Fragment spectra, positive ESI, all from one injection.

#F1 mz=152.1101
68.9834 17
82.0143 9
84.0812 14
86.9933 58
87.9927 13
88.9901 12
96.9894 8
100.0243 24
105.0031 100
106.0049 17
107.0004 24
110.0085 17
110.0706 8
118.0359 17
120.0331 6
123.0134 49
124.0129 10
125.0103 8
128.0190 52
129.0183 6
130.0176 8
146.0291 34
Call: No confident match or formula. RT 0.2 min.

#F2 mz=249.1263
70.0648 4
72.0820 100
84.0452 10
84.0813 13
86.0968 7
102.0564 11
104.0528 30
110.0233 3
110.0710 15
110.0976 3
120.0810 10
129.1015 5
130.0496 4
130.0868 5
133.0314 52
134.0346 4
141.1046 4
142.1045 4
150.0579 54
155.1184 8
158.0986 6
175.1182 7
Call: Composition C10H21N2O3S+; not identified further. RT 0.6 min.
Peaks:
84.0452 = C4H6NO+
84.0813 = C5H10N+
86.0968 = C5H12N+
104.0528 = C4H10NS+
130.0496 = C5H8NO3+
130.0868 = C6H12NO2+
133.0314 = C5H9O2S+
150.0579 = C5H12NO2S+ (loss of C5H9NO)
155.1184 = C8H15N2O+ (loss of C2H6O2S)
158.0986 = C8H16NS+ (loss of C2H5NO3)

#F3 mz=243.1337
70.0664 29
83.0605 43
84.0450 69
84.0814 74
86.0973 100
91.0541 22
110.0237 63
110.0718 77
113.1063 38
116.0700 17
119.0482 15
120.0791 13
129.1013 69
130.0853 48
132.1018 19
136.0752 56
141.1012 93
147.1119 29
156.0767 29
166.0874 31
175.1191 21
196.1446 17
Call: Composition C11H19N2O4+; not identified further. RT 0.6 min.
Peaks:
83.0605 = C4H7N2+
84.0450 = C4H6NO+
84.0814 = C5H10N+
91.0541 = C7H7+
110.0237 = C5H4NO2+
113.1063 = C6H13N2+
116.0700 = C5H10NO2+
119.0482 = C8H7O+
130.0853 = C6H12NO2+
132.1018 = C6H14NO2+
136.0752 = C8H10NO+
141.1012 = C7H13N2O+
147.1119 = C6H15N2O2+ (loss of C5H4O2)

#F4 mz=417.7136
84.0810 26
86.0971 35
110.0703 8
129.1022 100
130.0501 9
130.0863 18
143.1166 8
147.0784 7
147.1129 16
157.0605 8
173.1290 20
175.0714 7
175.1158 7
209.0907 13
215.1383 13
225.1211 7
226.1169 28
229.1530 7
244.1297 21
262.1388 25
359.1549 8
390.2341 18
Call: Fragments with one fitting formula: 130.0863 C6H12NO2+, 130.0501 C5H8NO3+, 110.0703 C5H8N3+, 86.0971 C5H12N+, 84.0810 C5H10N+. RT 0.7 min.

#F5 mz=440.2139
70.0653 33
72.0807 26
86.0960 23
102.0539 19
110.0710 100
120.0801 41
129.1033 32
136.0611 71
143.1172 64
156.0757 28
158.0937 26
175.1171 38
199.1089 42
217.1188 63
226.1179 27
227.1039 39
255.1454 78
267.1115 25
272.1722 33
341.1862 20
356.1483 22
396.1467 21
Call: Fragments with one fitting formula: 156.0757 C6H10N3O2+, 102.0539 C4H8NO2+, 86.0960 C5H12N+, 72.0807 C4H10N+, 70.0653 C4H8N+. RT 0.7 min.

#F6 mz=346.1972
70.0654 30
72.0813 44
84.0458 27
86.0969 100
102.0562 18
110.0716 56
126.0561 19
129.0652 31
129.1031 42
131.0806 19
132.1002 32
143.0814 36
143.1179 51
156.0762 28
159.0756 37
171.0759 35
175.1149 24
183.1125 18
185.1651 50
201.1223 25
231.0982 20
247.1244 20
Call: C15H28N3O6+; most likely C15H27N3O6 as [M+H]+. No structure assigned. This scan alone may not settle the call. RT 0.8 min.
Candidates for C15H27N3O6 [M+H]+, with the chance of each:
Leu-Val-Asp, CC(C)CC(N)C(=O)NC(C(=O)NC(CC(=O)O)C(=O)O)C(C)C: 30%
Ile-Val-Asp, CCC(C)C(N)C(=O)NC(C(=O)NC(CC(=O)O)C(=O)O)C(C)C: 8%
none of these: 62%
Peaks:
70.0654 = C4H8N+
72.0813 = C4H10N+
86.0969 = C5H12N+
110.0716 = C5H8N3+
129.0652 = C5H9N2O2+
131.0806 = C5H11N2O2+
143.0814 = C6H11N2O2+
143.1179 = C7H15N2O+
156.0762 = C6H10N3O2+
159.0756 = C6H11N2O3+
171.0759 = C7H11N2O3+
183.1125 = C9H15N2O2+
185.1651 = C10H21N2O+
201.1223 = C9H17N2O3+
231.0982 = C9H15N2O5+

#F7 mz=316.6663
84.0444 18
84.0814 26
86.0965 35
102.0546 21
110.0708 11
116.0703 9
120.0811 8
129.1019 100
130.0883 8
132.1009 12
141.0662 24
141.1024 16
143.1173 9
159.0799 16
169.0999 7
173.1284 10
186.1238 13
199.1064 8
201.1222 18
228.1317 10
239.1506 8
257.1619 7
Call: Fragments with one fitting formula: 116.0703 C5H10NO2+, 102.0546 C4H8NO2+, 86.0965 C5H12N+, 84.0814 C5H10N+, 84.0444 C4H6NO+. RT 0.8 min.

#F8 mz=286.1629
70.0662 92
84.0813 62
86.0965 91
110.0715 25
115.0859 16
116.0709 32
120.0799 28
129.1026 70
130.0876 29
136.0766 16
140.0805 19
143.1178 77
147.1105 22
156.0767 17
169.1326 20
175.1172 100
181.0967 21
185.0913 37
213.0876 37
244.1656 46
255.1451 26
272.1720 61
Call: Fragments with one fitting formula: 143.1178 C7H15N2O+, 116.0709 C5H10NO2+, 115.0859 C5H11N2O+, 86.0965 C5H12N+, 84.0813 C5H10N+. RT 0.8 min.

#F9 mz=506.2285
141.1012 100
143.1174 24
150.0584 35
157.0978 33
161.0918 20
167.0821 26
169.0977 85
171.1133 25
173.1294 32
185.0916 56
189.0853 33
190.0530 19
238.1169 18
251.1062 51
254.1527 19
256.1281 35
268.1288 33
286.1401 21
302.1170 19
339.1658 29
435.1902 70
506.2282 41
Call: Ion formula probably C20H36N5O8S+. RT 0.8 min.
Peaks:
141.1012 = C7H13N2O+
143.1174 = C7H15N2O+
150.0584 = C5H12NO2S+
161.0918 = C6H13N2O3+
169.0977 = C8H13N2O2+
171.1133 = C8H15N2O2+
185.0916 = C8H13N2O3+
190.0530 = C7H12NO3S+
238.1169 = C11H16N3O3+
256.1281 = C11H18N3O4+
268.1288 = C12H18N3O4+
302.1170 = C12H20N3O4S+
339.1658 = C15H23N4O5+
435.1902 = C17H31N4O7S+ (loss of C3H5NO)
506.2282 = precursor

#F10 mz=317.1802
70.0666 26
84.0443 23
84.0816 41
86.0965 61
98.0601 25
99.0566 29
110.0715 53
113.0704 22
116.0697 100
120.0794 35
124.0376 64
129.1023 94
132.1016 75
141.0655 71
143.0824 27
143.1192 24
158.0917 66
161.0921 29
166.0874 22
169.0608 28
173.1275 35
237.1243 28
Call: C13H25N4O5+; most likely C13H24N4O5 as [M+H]+. No structure assigned. RT 0.8 min.
Peaks:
84.0443 = C4H6NO+
86.0965 = C5H12N+
98.0601 = C5H8NO+
110.0715 = C5H8N3+
113.0704 = C5H9N2O+
116.0697 = C5H10NO2+
124.0376 = C4H4N4O+•
132.1016 = C6H14NO2+
141.0655 = C6H9N2O2+
158.0917 = C6H12N3O2+
161.0921 = C6H13N2O3+
169.0608 = C7H9N2O3+
173.1275 = C8H17N2O2+
237.1243 = C12H17N2O3+ (loss of CH8N2O2)

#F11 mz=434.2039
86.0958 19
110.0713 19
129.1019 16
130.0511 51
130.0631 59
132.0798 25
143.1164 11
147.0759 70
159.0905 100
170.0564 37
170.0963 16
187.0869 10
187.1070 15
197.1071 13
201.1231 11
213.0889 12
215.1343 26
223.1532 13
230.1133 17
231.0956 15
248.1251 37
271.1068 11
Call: [M+H]+ of C20H27N5O6; probably CC(O)C(NC(=O)C(N)Cc1c[nH]c2ccccc12)C(=O)NC(CCC(N)=O)C(=O)O or a near isomer. Likely class: Polypeptides. RT 0.8 min.
Candidates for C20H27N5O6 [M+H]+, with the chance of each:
CC(O)C(NC(=O)C(N)Cc1c[nH]c2ccccc12)C(=O)NC(CCC(N)=O)C(=O)O: 71%
none of these: 29%
Peaks:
86.0958 = C5H12N+
110.0713 = C5H8N3+
130.0511 = C8H6N2+•
132.0798 = C9H10N+
147.0759 = C5H11N2O3+
159.0905 = C10H11N2+
170.0564 = C6H8N3O3+
170.0963 = C12H12N+
187.0869 = C11H11N2O+
187.1070 = C8H15N2O3+
197.1071 = C13H13N2+
201.1231 = C9H17N2O3+
213.0889 = C12H11N3O+•
230.1133 = C9H16N3O4+
271.1068 = C15H15N2O3+

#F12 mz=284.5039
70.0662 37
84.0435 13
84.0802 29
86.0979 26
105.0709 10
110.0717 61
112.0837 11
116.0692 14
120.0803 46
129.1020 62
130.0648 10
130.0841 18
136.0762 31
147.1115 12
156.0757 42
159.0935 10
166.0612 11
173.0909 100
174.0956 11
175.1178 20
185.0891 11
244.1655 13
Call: Fragments with one fitting formula: 84.0802 C5H10N+, 84.0435 C4H6NO+. RT 0.8 min.

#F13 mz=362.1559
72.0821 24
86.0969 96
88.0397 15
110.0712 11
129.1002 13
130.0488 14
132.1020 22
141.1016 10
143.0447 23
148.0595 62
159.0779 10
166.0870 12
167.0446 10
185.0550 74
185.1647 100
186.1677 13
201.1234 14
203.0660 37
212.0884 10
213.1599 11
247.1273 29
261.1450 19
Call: C14H24N3O8+; most likely C14H23N3O8 as [M+H]+. No structure assigned. RT 0.8 min.
Candidates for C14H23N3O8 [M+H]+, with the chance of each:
Asp-Asp-Leu, CC(C)CC(NC(=O)C(CC(=O)O)NC(=O)C(N)CC(=O)O)C(=O)O: 23%
Asp-Asp-Ile, CCC(C)C(NC(=O)C(CC(=O)O)NC(=O)C(N)CC(=O)O)C(=O)O: 13%
Leu-Asp-Asp, CC(C)CC(N)C(=O)NC(CC(=O)O)C(=O)NC(CC(=O)O)C(=O)O: 5%
Asp-Ile-Asp, CCC(C)C(NC(=O)C(N)CC(=O)O)C(=O)NC(CC(=O)O)C(=O)O: 3%
none of these: 56%
Peaks:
86.0969 = C5H12N+
88.0397 = C3H6NO2+
110.0712 = C5H8N3+
130.0488 = C5H8NO3+
132.1020 = C6H14NO2+
141.1016 = C7H13N2O+
143.0447 = C5H7N2O3+
148.0595 = C5H10NO4+
159.0779 = C9H9N3+•
167.0446 = C7H7N2O3+
185.0550 = C7H9N2O4+
185.1647 = C10H21N2O+
201.1234 = C9H17N2O3+
203.0660 = C7H11N2O5+
213.1599 = C11H21N2O2+
247.1273 = C10H19N2O5+
261.1450 = C11H21N2O5+

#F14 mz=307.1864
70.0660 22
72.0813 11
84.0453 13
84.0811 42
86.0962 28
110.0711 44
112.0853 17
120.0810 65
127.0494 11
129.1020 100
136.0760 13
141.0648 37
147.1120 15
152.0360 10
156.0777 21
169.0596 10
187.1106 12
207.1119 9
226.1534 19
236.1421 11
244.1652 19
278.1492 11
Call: Fragments with one fitting formula: 147.1120 C6H15N2O2+, 86.0962 C5H12N+, 84.0811 C5H10N+, 72.0813 C4H10N+. RT 0.8 min.

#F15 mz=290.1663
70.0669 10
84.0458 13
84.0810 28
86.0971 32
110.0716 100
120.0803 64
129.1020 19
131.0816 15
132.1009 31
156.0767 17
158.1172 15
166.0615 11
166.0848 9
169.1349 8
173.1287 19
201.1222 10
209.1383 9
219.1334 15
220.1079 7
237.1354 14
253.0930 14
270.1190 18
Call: Fragments with one fitting formula: 86.0971 C5H12N+, 84.0810 C5H10N+. RT 0.9 min.

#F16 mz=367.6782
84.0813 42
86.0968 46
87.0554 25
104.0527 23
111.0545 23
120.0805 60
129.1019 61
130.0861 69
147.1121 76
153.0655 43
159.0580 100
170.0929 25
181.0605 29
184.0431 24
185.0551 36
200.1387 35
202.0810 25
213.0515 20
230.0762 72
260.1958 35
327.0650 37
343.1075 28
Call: Fragments with one fitting formula: 147.1121 C6H15N2O2+, 111.0545 C5H7N2O+, 87.0554 C3H7N2O+, 86.0968 C5H12N+, 84.0813 C5H10N+. RT 0.9 min.

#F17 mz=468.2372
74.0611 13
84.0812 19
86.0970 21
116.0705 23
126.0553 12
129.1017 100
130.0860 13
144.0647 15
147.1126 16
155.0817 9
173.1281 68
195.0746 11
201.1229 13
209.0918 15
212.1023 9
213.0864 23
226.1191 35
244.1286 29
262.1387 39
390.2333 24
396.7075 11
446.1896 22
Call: Fragments with one fitting formula: 144.0647 C6H10NO3+, 126.0553 C6H8NO2+, 116.0705 C5H10NO2+, 86.0970 C5H12N+, 84.0812 C5H10N+. RT 1.0 min.

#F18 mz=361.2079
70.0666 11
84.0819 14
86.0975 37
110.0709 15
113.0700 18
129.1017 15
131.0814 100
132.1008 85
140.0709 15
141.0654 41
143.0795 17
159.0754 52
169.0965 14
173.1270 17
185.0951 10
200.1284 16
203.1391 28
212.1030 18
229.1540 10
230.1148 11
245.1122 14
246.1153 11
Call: Ion formula probably C15H29N4O6+. RT 1.0 min.
Peaks:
110.0709 = C5H8N3+
113.0700 = C5H9N2O+
131.0814 = C5H11N2O2+
132.1008 = C6H14NO2+
140.0709 = C7H10NO2+
141.0654 = C6H9N2O2+
159.0754 = C6H11N2O3+
169.0965 = C8H13N2O2+
173.1270 = C8H17N2O2+
185.0951 = C13H13O+
200.1284 = C10H18NO3+
203.1391 = C9H19N2O3+
212.1030 = C9H14N3O3+
229.1540 = C11H21N2O3+
245.1122 = C10H17N2O5+

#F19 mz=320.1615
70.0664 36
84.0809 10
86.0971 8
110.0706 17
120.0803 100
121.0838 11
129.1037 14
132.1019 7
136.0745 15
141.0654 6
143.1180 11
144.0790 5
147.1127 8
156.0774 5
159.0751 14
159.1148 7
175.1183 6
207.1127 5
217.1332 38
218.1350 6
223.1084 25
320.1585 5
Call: [M+H]+ of C16H21N3O4; probably Pro-Phe-Gly, O=C(O)CNC(=O)C(Cc1ccccc1)NC(=O)C1CCCN1 or a near isomer. Likely class: Polypeptides. RT 1.0 min.
Candidates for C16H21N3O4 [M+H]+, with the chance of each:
Pro-Phe-Gly, O=C(O)CNC(=O)C(Cc1ccccc1)NC(=O)C1CCCN1: 70%
none of these: 30%
Peaks:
84.0809 = C5H10N+
86.0971 = C5H12N+
110.0706 = C5H8N3+
132.1019 = C6H14NO2+
136.0745 = C8H10NO+
141.0654 = C6H9N2O2+
143.1180 = C7H15N2O+
147.1127 = C6H15N2O2+
159.0751 = C6H11N2O3+
207.1127 = C11H15N2O2+
217.1332 = C13H17N2O+
223.1084 = C11H15N2O3+ (loss of C5H7NO)
320.1585 = precursor

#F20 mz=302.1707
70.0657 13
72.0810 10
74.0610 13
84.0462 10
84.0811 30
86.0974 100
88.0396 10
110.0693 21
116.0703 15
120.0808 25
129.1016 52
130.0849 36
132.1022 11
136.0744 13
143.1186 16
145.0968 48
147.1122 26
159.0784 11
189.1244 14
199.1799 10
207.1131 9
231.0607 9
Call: Ion formula probably C13H24N3O5+. RT 1.0 min.
Peaks:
70.0657 = C4H8N+
72.0810 = C4H10N+
84.0811 = C5H10N+
88.0396 = C3H6NO2+
116.0703 = C5H10NO2+
130.0849 = C6H12NO2+
132.1022 = C6H14NO2+
136.0744 = C8H10NO+
145.0968 = C6H13N2O2+
147.1122 = C6H15N2O2+
159.0784 = C9H9N3+•
189.1244 = C11H15N3+•
199.1799 = C11H23N2O+
207.1131 = C11H15N2O2+ (loss of C2H9NO3)

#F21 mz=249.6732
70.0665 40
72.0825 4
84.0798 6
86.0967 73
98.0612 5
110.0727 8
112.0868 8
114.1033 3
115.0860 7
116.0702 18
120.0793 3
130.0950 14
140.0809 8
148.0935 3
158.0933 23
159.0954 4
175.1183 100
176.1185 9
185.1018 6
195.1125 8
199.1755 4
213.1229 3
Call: Not annotated. RT 1.1 min.

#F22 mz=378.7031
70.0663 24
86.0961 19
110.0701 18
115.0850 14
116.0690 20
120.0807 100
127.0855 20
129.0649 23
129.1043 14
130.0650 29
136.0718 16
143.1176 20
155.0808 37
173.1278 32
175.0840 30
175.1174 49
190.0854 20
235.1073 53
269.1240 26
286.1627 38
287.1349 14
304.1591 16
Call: Fragments with one fitting formula: 130.0650 C9H8N+, 129.0649 C5H9N2O2+, 86.0961 C5H12N+. RT 1.1 min.

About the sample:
Source given for the study: food metagenome
Instrument: maXis
Study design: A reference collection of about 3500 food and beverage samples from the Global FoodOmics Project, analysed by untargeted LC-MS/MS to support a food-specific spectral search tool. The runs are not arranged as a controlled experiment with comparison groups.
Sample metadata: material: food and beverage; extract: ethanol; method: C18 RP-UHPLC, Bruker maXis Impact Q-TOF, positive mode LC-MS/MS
Project: Global Foodomics dataset 3500
